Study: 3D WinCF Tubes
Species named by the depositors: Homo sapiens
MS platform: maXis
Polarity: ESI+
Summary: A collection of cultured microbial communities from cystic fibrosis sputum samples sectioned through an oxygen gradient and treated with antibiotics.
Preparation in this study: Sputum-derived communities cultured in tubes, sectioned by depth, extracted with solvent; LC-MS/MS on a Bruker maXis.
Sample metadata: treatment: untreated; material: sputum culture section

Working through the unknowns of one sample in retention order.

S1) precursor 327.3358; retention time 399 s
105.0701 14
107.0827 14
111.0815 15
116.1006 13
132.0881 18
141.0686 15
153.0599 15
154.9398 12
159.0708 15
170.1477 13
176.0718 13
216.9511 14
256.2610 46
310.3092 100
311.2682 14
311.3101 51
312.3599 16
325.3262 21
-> C20H43N2O+; most likely C20H42N2O as [M+H]+. No structure assigned. Some main peaks are unassigned, so the spectrum may be mixed.

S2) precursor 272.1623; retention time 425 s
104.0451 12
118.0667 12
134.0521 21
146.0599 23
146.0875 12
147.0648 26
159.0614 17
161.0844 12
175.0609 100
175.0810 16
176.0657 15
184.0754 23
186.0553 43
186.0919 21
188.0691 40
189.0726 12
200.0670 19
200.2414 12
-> Candidate ion formulas, none certain: C17H22NO2+ (score 0.36, explains 41%).

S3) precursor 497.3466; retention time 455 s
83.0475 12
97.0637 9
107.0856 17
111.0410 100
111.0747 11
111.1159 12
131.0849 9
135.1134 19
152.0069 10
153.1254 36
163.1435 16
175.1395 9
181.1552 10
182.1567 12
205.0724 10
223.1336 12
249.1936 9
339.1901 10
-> By mass alone: 131.0849 C10H11+, 111.1159 C8H15+, 107.0856 C8H11+.

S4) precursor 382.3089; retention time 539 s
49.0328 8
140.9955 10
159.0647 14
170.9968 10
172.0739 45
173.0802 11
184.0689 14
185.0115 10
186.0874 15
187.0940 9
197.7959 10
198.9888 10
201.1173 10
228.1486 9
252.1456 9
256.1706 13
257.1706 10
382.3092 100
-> Ion formula probably C26H40NO+. This scan alone may not settle the call.

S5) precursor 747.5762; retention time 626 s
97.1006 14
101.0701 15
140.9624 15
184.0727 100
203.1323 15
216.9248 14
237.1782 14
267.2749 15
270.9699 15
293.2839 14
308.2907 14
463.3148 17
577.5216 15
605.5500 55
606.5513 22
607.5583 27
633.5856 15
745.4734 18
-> By mass alone: 101.0701 C4H9N2O+, 97.1006 C7H13+.

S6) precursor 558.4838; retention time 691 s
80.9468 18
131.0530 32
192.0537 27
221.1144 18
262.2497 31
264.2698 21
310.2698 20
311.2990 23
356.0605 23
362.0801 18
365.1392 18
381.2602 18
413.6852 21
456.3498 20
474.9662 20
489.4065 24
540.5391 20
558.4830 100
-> Composition C34H65NNaO3+; not identified further. Another ion of the same compound would help confirm this. Some main peaks are unassigned, so the spectrum may be mixed.

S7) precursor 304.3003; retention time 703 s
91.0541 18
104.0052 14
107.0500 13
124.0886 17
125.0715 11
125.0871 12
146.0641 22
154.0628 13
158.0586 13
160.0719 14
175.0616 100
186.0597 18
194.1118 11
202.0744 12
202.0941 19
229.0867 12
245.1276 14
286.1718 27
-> Ion formula probably C21H38N+. The call may need more than this one scan. Some main peaks are unassigned, so the spectrum may be mixed.

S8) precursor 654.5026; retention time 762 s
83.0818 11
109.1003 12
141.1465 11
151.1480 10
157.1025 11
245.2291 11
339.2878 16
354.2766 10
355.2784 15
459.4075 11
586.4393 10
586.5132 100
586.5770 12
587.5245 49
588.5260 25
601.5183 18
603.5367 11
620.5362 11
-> Losses from the precursor: C5H8 to 586.4393. By mass alone: 151.1480 C11H19+.
